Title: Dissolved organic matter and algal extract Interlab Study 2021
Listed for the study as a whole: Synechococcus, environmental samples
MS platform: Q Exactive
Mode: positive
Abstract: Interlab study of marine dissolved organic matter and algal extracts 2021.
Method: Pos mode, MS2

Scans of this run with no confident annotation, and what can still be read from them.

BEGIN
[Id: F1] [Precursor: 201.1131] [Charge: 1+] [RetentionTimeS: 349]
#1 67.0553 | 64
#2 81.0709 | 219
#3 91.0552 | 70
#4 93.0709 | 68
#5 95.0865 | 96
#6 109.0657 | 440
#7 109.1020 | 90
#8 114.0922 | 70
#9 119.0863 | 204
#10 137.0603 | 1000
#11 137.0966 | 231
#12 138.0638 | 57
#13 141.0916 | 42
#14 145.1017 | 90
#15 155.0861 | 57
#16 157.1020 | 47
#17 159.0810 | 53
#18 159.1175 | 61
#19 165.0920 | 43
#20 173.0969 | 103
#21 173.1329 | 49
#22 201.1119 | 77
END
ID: Likely formula C10H16O4 ([M+H]+, ion C10H17O4+). Estimated probability 0.72.
Assigned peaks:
m/z 67.0553 C5H7+
m/z 81.0709 C6H9+
m/z 91.0552 C7H7+
m/z 93.0709 C7H9+
m/z 95.0865 C7H11+
m/z 109.0657 C7H9O+ (loss of C3H8O3)
m/z 109.1020 C8H13+ (loss of C2H4O4)
m/z 119.0863 C9H11+ (loss of CH6O4)
m/z 137.0603 C8H9O2+ (loss of C2H8O2)
m/z 137.0966 C9H13O+ (loss of CH2O2 + H2O)
m/z 141.0916 C8H13O2+ (loss of C2H4O2)
m/z 165.0920 C10H13O2+ (loss of 2 H2O)
m/z 201.1119 precursor

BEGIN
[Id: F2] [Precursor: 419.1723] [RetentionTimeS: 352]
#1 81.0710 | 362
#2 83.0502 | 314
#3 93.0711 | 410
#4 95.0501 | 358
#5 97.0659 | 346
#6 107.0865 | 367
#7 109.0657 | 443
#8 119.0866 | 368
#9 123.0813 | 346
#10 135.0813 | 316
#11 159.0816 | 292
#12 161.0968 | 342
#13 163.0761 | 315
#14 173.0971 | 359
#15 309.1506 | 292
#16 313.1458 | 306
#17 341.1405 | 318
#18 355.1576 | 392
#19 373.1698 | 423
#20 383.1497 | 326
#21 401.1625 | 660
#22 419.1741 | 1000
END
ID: Likely formula C22H26O8 ([M+H]+, ion C22H27O8+). Estimated probability 0.71.
Assigned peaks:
m/z 81.0710 C6H9+
m/z 83.0502 C5H7O+
m/z 93.0711 C7H9+
m/z 95.0501 C6H7O+
m/z 97.0659 C6H9O+
m/z 107.0865 C8H11+
m/z 109.0657 C7H9O+
m/z 119.0866 C9H11+
m/z 159.0816 C11H11O+
m/z 161.0968 C11H13O+
m/z 163.0761 C10H11O2+
m/z 173.0971 C12H13O+
m/z 309.1506 C20H21O3+
m/z 313.1458 C19H21O4+
m/z 341.1405 C20H21O5+ (loss of C2H6O3)
m/z 355.1576 C21H23O5+ (loss of CH2O2 + H2O)
m/z 383.1497 C22H23O6+ (loss of 2 H2O)
m/z 401.1625 C22H25O7+ (loss of H2O)
m/z 419.1741 precursor

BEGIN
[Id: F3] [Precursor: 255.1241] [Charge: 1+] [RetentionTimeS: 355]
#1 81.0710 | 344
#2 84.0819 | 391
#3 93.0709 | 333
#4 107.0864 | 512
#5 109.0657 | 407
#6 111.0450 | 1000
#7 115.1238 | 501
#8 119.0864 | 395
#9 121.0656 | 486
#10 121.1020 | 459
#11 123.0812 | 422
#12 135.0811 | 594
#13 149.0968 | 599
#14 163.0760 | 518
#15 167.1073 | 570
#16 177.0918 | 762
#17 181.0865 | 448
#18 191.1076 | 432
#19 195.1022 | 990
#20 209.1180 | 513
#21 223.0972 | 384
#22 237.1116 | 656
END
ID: Neutral losses: CH2O2 to 209.1180, C2H4O2 to 195.1022, CH2O2 + H2O to 191.1076, C6H10O4 to 109.0657. Low-mass fragments fit 119.0864 C9H11+, 115.1238 C6H15N2+, 111.0450 C6H7O2+, 109.0657 C7H9O+, 107.0864 C8H11+, 93.0709 C7H9+, 84.0819 C5H10N+, 81.0710 C6H9+. Often a marker: 84.0819 (lysine or pipecolate immonium); isomers are possible. Formula: undetermined. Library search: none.

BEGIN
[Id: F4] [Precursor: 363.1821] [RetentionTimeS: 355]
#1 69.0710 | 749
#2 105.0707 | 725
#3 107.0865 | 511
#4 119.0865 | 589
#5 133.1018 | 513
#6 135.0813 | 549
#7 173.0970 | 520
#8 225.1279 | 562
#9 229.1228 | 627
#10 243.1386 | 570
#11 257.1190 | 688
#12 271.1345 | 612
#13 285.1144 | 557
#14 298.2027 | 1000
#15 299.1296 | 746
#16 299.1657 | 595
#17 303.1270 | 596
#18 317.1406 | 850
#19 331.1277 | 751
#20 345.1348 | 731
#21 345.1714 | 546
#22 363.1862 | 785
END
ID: Likely formula C20H26O6 ([M+H]+, ion C20H27O6+). Estimated probability 0.91.
Assigned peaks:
m/z 69.0710 C5H9+
m/z 105.0707 C8H9+
m/z 107.0865 C8H11+
m/z 119.0865 C9H11+
m/z 173.0970 C12H13O+
m/z 225.1279 C16H17O+
m/z 229.1228 C15H17O2+
m/z 243.1386 C16H19O2+
m/z 257.1190 C16H17O3+
m/z 271.1345 C17H19O3+ (loss of C3H8O3)
m/z 285.1144 C17H17O4+ (loss of C3H10O2)
m/z 299.1296 C18H19O4+ (loss of C2H8O2)
m/z 299.1657 C19H23O3+ (loss of CH2O2 + H2O)
m/z 317.1406 C18H21O5+ (loss of C2H6O)
m/z 345.1714 C20H25O5+ (loss of H2O)
m/z 363.1862 precursor

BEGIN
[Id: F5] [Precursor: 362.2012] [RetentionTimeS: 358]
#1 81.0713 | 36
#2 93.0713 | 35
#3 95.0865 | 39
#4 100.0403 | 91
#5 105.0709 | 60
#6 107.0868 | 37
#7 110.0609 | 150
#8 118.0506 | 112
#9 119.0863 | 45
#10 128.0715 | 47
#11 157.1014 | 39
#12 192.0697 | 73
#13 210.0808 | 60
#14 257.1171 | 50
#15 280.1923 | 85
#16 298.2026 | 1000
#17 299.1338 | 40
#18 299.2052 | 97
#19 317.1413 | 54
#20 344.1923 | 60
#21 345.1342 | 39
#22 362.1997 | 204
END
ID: Candidate ion formulas, none certain: C17H32NO5S+, score 0.82. Top candidate: [M+H]+ of C17H31NO5S. Assuming C17H32NO5S+: main product ions: 344.1923 C17H30NO4S+, 299.1338 C15H23O4S+, 298.2026 C16H28NO4+, 280.1923 C16H26NO3+, 210.0808 C7H16NO4S+, 192.0697 C7H14NO3S+, 128.0715 C6H10NO2+, 119.0863 C9H11+, 118.0506 C4H8NO3+, 110.0609 C6H8NO+, 105.0709 C8H9+, 100.0403 C4H6NO2+. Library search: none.

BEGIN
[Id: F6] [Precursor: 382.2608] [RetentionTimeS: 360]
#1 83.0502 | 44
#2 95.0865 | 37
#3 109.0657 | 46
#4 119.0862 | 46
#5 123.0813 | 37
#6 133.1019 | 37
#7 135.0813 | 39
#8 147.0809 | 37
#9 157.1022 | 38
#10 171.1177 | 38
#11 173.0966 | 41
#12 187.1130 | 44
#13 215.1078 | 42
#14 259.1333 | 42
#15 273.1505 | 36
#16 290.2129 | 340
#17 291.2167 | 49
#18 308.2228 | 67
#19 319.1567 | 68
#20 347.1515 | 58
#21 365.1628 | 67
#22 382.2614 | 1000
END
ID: Ion formula probably C21H36NO5+. Estimated probability 0.90.
Assigned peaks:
m/z 83.0502 C5H7O+
m/z 95.0865 C7H11+
m/z 109.0657 C7H9O+
m/z 119.0862 C9H11+
m/z 147.0809 C10H11O+
m/z 157.1022 C12H13+
m/z 171.1177 C13H15+
m/z 173.0966 C12H13O+
m/z 187.1130 C13H15O+
m/z 290.2129 C18H28NO2+ (loss of C3H8O3)
m/z 308.2228 C18H30NO3+ (loss of C3H6O2)
m/z 382.2614 precursor

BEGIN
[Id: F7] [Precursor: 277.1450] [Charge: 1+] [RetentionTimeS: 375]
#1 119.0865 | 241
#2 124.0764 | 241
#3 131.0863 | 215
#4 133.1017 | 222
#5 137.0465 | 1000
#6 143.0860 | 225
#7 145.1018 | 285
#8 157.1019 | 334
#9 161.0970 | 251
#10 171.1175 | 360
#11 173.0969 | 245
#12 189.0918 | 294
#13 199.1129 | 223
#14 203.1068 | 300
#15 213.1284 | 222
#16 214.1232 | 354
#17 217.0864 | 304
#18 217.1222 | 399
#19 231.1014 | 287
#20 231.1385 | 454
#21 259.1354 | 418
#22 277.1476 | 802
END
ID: Neutral losses: H2O to 259.1354, CH2O2 to 231.1385, CH2O2 + H2O to 213.1284, C5H8O4 to 145.1018. Low-mass fragments fit 171.1175 C13H15+, 157.1019 C12H13+, 145.1018 C11H13+, 143.0860 C11H11+, 131.0863 C10H11+, 119.0865 C9H11+. Formula: undetermined. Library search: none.

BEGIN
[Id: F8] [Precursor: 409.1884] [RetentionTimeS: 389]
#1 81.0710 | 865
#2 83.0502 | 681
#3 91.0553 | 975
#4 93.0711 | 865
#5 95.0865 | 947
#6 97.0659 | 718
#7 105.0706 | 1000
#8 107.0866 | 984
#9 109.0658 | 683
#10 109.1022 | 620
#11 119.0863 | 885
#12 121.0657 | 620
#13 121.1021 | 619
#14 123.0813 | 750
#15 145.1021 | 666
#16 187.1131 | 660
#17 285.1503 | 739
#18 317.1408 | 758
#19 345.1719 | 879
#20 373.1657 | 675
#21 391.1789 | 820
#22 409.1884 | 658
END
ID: Likely formula C21H28O8 ([M+H]+, ion C21H29O8+). Estimated probability 0.81.
Assigned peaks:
m/z 81.0710 C6H9+
m/z 83.0502 C5H7O+
m/z 91.0553 C7H7+
m/z 93.0711 C7H9+
m/z 95.0865 C7H11+
m/z 97.0659 C6H9O+
m/z 105.0706 C8H9+
m/z 107.0866 C8H11+
m/z 109.0658 C7H9O+
m/z 109.1022 C8H13+
m/z 119.0863 C9H11+
m/z 121.0657 C8H9O+
m/z 145.1021 C11H13+
m/z 187.1131 C13H15O+
m/z 285.1503 C18H21O3+
m/z 317.1408 C18H21O5+ (loss of C3H8O3)
m/z 345.1719 C20H25O5+ (loss of CH2O2 + H2O)
m/z 373.1657 C21H25O6+ (loss of 2 H2O)
m/z 391.1789 C21H27O7+ (loss of H2O)
m/z 409.1884 precursor

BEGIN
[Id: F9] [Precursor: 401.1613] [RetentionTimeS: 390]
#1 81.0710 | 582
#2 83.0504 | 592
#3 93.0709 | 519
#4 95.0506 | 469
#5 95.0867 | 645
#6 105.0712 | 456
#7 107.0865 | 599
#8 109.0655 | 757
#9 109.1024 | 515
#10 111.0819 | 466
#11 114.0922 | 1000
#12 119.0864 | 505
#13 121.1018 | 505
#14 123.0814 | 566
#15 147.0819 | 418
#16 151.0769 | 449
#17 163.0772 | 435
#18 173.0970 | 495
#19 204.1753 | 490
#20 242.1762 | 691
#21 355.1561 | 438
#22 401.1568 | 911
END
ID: Ion formula probably C20H26NaO7+. Another ion of the same compound would help confirm this. Estimated probability 0.50.
Assigned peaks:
m/z 81.0710 C6H9+
m/z 83.0504 C5H7O+
m/z 93.0709 C7H9+
m/z 95.0506 C6H7O+
m/z 95.0867 C7H11+
m/z 105.0712 C8H9+
m/z 107.0865 C8H11+
m/z 109.0655 C7H9O+
m/z 109.1024 C8H13+
m/z 111.0819 C7H11O+
m/z 119.0864 C9H11+
m/z 147.0819 C10H11O+
m/z 151.0769 C9H11O2+
m/z 163.0772 C10H11O2+
m/z 173.0970 C12H13O+
m/z 401.1568 precursor

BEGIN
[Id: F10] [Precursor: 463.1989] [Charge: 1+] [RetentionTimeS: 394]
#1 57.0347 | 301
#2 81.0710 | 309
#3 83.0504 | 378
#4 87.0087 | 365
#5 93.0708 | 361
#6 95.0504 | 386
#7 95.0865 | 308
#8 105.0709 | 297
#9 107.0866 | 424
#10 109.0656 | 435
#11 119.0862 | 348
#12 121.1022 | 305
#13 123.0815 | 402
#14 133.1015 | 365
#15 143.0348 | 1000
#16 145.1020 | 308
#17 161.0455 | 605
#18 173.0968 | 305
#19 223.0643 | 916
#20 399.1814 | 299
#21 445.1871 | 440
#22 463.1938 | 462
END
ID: Ion formula probably C24H31O9+. Estimated probability 0.87.
Assigned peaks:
m/z 57.0347 C3H5O+
m/z 81.0710 C6H9+
m/z 83.0504 C5H7O+
m/z 87.0087 C3H3O3+
m/z 93.0708 C7H9+
m/z 95.0504 C6H7O+
m/z 95.0865 C7H11+
m/z 105.0709 C8H9+
m/z 107.0866 C8H11+
m/z 109.0656 C7H9O+
m/z 119.0862 C9H11+
m/z 143.0348 C6H7O4+
m/z 145.1020 C11H13+
m/z 161.0455 C6H9O5+
m/z 173.0968 C12H13O+
m/z 399.1814 C23H27O6+ (loss of CH2O2 + H2O)
m/z 445.1871 C24H29O8+ (loss of H2O)
m/z 463.1938 precursor

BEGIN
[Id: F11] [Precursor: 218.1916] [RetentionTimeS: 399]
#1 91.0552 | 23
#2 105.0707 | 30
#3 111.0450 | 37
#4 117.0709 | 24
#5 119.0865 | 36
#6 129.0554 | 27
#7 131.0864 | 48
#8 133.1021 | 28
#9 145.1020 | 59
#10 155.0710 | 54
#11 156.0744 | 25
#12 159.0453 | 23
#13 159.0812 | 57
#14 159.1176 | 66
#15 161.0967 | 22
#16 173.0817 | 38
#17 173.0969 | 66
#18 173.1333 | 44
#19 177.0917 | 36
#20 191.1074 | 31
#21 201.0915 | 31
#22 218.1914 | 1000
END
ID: Ion formula probably C15H24N+.

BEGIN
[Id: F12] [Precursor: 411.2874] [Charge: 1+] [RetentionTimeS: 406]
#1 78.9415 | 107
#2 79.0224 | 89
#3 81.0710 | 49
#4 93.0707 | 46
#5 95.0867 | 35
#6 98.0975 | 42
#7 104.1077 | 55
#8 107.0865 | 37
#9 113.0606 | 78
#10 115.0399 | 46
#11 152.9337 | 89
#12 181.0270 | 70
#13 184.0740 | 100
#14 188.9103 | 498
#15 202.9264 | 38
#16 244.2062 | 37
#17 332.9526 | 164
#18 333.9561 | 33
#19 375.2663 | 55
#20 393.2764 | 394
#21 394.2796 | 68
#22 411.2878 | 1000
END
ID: Ion formula probably C22H39N2O5+. This scan alone may not settle the call.

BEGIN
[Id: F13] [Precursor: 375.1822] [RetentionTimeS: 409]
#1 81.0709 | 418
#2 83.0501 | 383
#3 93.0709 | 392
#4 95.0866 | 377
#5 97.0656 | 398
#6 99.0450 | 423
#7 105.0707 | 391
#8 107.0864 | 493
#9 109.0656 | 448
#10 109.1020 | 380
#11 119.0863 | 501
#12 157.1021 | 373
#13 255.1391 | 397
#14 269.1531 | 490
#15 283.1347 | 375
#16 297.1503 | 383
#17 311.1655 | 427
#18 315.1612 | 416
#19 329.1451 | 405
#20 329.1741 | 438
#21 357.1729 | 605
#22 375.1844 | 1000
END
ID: Likely formula C21H26O6 ([M+H]+, ion C21H27O6+). Estimated probability 0.83.
Candidates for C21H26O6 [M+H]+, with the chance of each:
CC1OC(=O)C2=C1C1CC3OC34C(O)C3(C(C)C)OC3C3OC34C1(C)CC2 0.06
COC1C2(C(C)C)OC2C2OC23C2(C)CCC4=C(COC4=O)C2C2CC13O2 0.06
COC1C2(C(C)C)OC2C2OC23C2(C)CCC4=C(COC4=O)C2CC2OC213 0.05
Picrasin b, COC1=C(C)C2CC(=O)OC3CC4C(C)=CC(O)C(=O)C4(C)C(C1=O)C32C 0.03
not listed 0.80
Assigned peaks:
m/z 81.0709 C6H9+
m/z 83.0501 C5H7O+
m/z 93.0709 C7H9+
m/z 95.0866 C7H11+
m/z 97.0656 C6H9O+
m/z 99.0450 C5H7O2+
m/z 105.0707 C8H9+
m/z 107.0864 C8H11+
m/z 109.0656 C7H9O+
m/z 109.1020 C8H13+
m/z 119.0863 C9H11+
m/z 157.1021 C12H13+
m/z 255.1391 C17H19O2+
m/z 283.1347 C18H19O3+ (loss of C3H8O3)
m/z 297.1503 C19H21O3+ (loss of C2H6O3)
m/z 311.1655 C20H23O3+ (loss of CH2O2 + H2O)
m/z 315.1612 C19H23O4+ (loss of C2H4O2)
m/z 357.1729 C21H25O5+ (loss of H2O)
m/z 375.1844 precursor

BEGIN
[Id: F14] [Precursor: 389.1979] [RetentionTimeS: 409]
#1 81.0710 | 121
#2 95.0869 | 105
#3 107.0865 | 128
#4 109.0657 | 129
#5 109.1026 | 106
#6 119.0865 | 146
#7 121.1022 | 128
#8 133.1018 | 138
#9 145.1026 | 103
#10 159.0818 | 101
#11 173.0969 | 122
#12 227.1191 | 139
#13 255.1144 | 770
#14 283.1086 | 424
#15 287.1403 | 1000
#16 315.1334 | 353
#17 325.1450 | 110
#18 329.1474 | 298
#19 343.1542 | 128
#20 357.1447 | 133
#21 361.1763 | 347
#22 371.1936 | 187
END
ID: Likely formula C22H28O6 ([M+H]+, ion C22H29O6+).

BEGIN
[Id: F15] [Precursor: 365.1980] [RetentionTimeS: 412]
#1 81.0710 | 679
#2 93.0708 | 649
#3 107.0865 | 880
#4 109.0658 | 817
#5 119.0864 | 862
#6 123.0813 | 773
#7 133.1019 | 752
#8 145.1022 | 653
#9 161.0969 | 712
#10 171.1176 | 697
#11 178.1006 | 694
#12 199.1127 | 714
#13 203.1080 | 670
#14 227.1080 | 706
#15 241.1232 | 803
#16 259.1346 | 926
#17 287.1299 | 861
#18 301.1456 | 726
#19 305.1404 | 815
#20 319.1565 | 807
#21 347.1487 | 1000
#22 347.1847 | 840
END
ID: Likely formula C20H28O6 ([M+H]+, ion C20H29O6+). Estimated probability 0.75.
Assigned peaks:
m/z 81.0710 C6H9+
m/z 93.0708 C7H9+
m/z 107.0865 C8H11+
m/z 109.0658 C7H9O+
m/z 119.0864 C9H11+
m/z 145.1022 C11H13+
m/z 161.0969 C11H13O+
m/z 171.1176 C13H15+
m/z 178.1006 C11H14O2+•
m/z 199.1127 C14H15O+
m/z 203.1080 C13H15O2+
m/z 259.1346 C16H19O3+
m/z 287.1299 C17H19O4+ (loss of C3H10O2)
m/z 301.1456 C18H21O4+ (loss of C2H8O2)
m/z 305.1404 C17H21O5+ (loss of C3H8O)
m/z 319.1565 C18H23O5+ (loss of C2H6O)

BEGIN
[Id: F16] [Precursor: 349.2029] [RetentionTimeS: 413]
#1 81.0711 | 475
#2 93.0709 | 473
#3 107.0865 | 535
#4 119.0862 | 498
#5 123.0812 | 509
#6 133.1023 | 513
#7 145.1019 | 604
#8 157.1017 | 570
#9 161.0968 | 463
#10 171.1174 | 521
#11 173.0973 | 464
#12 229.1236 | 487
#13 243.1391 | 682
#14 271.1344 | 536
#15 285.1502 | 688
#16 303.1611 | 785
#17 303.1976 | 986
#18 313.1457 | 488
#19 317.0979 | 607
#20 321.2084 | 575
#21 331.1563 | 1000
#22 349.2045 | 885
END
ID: Likely formula C20H28O5 ([M+H]+, ion C20H29O5+). Estimated probability 0.86.
Assigned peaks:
m/z 81.0711 C6H9+
m/z 93.0709 C7H9+
m/z 107.0865 C8H11+
m/z 119.0862 C9H11+
m/z 145.1019 C11H13+
m/z 157.1017 C12H13+
m/z 161.0968 C11H13O+
m/z 171.1174 C13H15+
m/z 173.0973 C12H13O+
m/z 229.1236 C15H17O2+
m/z 243.1391 C16H19O2+
m/z 271.1344 C17H19O3+ (loss of C3H10O2)
m/z 285.1502 C18H21O3+ (loss of C2H8O2)
m/z 303.1611 C18H23O4+ (loss of C2H6O)
m/z 303.1976 C19H27O3+ (loss of CH2O2)
m/z 321.2084 C19H29O4+ (loss of CO)
m/z 349.2045 precursor

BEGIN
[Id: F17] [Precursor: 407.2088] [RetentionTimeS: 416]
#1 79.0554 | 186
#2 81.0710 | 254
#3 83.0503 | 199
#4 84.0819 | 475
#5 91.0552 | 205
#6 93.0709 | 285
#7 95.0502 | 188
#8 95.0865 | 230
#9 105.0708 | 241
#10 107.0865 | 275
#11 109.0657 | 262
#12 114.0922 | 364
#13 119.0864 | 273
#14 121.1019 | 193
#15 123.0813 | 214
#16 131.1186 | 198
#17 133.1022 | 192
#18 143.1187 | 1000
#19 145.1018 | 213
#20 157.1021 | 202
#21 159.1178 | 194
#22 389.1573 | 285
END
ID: Low-mass fragments fit 159.1178 C12H15+, 157.1021 C12H13+, 145.1018 C11H13+, 119.0864 C9H11+, 109.0657 C7H9O+, 107.0865 C8H11+, 105.0708 C8H9+, 95.0865 C7H11+, 95.0502 C6H7O+, 93.0709 C7H9+, 91.0552 C7H7+, 84.0819 C5H10N+, 83.0503 C5H7O+, 81.0710 C6H9+, 79.0554 C6H7+. Often a marker: 91.0552 (benzyl or tropylium), 84.0819 (lysine or pipecolate immonium); isomers are possible. Candidate ion formulas, none certain: C23H27N4O3+, score 0.18. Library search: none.

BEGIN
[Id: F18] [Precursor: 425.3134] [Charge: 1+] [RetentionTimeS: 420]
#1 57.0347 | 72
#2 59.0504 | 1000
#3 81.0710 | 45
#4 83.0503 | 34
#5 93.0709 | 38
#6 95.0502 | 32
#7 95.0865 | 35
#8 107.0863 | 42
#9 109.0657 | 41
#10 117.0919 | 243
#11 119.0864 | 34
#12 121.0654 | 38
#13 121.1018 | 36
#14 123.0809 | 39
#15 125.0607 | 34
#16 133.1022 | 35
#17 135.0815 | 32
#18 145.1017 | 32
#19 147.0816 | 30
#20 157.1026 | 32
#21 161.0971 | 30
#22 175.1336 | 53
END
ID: Likely PPG (7), CC(O)COC(C)COC(C)COC(C)COC(C)COC(C)COC(C)CO (C21H44O8, [M+H]+). Class: Organooxygen compounds. Estimated probability 0.78.
Candidates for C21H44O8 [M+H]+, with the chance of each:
PPG (7), CC(O)COC(C)COC(C)COC(C)COC(C)COC(C)COC(C)CO 0.78
not listed 0.22
Assigned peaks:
m/z 57.0347 C3H5O+
m/z 59.0504 C3H7O+
m/z 81.0710 C6H9+
m/z 107.0863 C8H11+
m/z 109.0657 C7H9O+
m/z 117.0919 C6H13O2+
m/z 175.1336 C9H19O3+

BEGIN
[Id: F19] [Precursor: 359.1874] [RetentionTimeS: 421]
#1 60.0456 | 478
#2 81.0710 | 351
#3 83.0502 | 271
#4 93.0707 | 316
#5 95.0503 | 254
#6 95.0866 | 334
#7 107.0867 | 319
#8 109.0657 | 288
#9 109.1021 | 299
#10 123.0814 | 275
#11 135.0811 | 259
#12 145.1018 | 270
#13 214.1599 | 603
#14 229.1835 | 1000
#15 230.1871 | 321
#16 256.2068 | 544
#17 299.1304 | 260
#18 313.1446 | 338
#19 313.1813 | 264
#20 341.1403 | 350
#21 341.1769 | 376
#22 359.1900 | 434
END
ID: Likely formula C21H26O5 ([M+H]+, ion C21H27O5+). Estimated probability 0.84.
Assigned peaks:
m/z 81.0710 C6H9+
m/z 83.0502 C5H7O+
m/z 93.0707 C7H9+
m/z 95.0503 C6H7O+
m/z 95.0866 C7H11+
m/z 107.0867 C8H11+
m/z 109.0657 C7H9O+
m/z 109.1021 C8H13+
m/z 145.1018 C11H13+
m/z 299.1304 C18H19O4+ (loss of C3H8O)
m/z 313.1446 C19H21O4+ (loss of C2H6O)
m/z 313.1813 C20H25O3+ (loss of CH2O2)
m/z 341.1769 C21H25O4+ (loss of H2O)
m/z 359.1900 precursor

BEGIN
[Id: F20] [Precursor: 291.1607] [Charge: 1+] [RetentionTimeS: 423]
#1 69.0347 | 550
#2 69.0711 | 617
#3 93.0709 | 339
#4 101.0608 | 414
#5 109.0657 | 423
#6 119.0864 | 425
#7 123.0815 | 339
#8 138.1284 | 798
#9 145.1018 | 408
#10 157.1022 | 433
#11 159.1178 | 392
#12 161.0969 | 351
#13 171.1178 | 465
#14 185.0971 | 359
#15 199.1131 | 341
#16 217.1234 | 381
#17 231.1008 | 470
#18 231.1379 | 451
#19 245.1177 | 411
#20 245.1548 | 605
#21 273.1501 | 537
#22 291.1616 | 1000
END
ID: Likely formula C17H22O4 ([M+H]+, ion C17H23O4+). Estimated probability 0.84.
Assigned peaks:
m/z 69.0347 C4H5O+
m/z 69.0711 C5H9+
m/z 93.0709 C7H9+
m/z 101.0608 C5H9O2+
m/z 109.0657 C7H9O+
m/z 119.0864 C9H11+
m/z 145.1018 C11H13+
m/z 157.1022 C12H13+
m/z 159.1178 C12H15+
m/z 161.0969 C11H13O+
m/z 171.1178 C13H15+
m/z 185.0971 C13H13O+
m/z 199.1131 C14H15O+ (loss of C3H8O3)
m/z 217.1234 C14H17O2+ (loss of C3H6O2)
m/z 231.1379 C15H19O2+ (loss of C2H4O2)
m/z 245.1177 C15H17O3+ (loss of C2H6O)
m/z 245.1548 C16H21O2+ (loss of CH2O2)
m/z 273.1501 C17H21O3+ (loss of H2O)
m/z 291.1616 precursor

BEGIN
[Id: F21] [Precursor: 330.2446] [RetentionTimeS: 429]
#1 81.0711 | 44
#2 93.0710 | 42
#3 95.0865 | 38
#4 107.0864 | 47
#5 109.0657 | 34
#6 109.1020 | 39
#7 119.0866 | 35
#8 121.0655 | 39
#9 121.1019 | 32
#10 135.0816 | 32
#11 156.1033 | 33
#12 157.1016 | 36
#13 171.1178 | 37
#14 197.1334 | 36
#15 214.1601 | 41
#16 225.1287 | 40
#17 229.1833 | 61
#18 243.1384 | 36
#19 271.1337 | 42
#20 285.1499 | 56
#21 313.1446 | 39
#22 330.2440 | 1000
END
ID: Ion formula probably C21H32NO2+. Estimated probability 0.58.
Assigned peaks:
m/z 81.0711 C6H9+
m/z 93.0710 C7H9+
m/z 95.0865 C7H11+
m/z 107.0864 C8H11+
m/z 109.0657 C7H9O+
m/z 109.1020 C8H13+
m/z 119.0866 C9H11+
m/z 121.0655 C8H9O+
m/z 156.1033 C8H14NO2+
m/z 157.1016 C12H13+
m/z 171.1178 C13H15+
m/z 197.1334 C15H17+
m/z 214.1601 C15H20N+
m/z 229.1833 C16H23N+•
m/z 243.1384 C16H19O2+ (loss of C5H13N)
m/z 330.2440 precursor

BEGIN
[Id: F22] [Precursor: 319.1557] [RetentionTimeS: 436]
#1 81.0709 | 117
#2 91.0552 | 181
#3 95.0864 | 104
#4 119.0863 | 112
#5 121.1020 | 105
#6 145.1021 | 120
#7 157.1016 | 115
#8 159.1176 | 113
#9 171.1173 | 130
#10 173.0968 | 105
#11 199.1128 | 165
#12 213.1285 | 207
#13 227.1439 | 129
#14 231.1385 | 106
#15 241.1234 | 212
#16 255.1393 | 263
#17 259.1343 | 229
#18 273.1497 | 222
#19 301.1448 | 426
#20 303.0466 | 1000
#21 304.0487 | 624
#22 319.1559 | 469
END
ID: Likely formula C18H22O5 ([M+H]+, ion C18H23O5+). Estimated probability 0.89.
Assigned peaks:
m/z 81.0709 C6H9+
m/z 91.0552 C7H7+
m/z 95.0864 C7H11+
m/z 119.0863 C9H11+
m/z 145.1021 C11H13+
m/z 157.1016 C12H13+
m/z 159.1176 C12H15+
m/z 171.1173 C13H15+
m/z 173.0968 C12H13O+
m/z 199.1128 C14H15O+
m/z 213.1285 C15H17O+
m/z 227.1439 C16H19O+ (loss of C2H4O4)
m/z 231.1385 C15H19O2+ (loss of C3H4O3)
m/z 241.1234 C16H17O2+ (loss of C2H6O3)
m/z 255.1393 C17H19O2+ (loss of CH2O2 + H2O)
m/z 259.1343 C16H19O3+ (loss of C2H4O2)
m/z 273.1497 C17H21O3+ (loss of CH2O2)
m/z 301.1448 C18H21O4+ (loss of H2O)
m/z 319.1559 precursor
